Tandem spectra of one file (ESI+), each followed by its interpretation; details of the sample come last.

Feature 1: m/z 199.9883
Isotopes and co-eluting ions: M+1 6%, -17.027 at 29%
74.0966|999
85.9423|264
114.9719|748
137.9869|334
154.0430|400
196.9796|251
Reads as iron adduct ion (FeC5H8N2O3+). This scan alone may not settle the call. Retention time: 267 s. Energy setting: 30.

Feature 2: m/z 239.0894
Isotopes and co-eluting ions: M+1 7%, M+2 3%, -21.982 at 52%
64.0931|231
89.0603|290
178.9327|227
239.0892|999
Ion formula probably C10H16NaO5+. This scan alone may not settle the call. Retention time: 267 s. Energy setting: 30.

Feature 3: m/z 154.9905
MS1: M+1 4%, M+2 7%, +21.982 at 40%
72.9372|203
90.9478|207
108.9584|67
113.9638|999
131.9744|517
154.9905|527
Likely inorganic or metal-containing ion. Retention time: 267 s. Energy setting: 30.

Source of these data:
Sample origin: Staphylococcus xylosus
Mass spectrometer: Thermo Orbitrap Exploris 120
Method: positive ion mode
Strain: isolate E63
Treatment: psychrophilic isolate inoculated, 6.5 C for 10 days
Material: sterilized milk culture
Group: psychrophile
Sample: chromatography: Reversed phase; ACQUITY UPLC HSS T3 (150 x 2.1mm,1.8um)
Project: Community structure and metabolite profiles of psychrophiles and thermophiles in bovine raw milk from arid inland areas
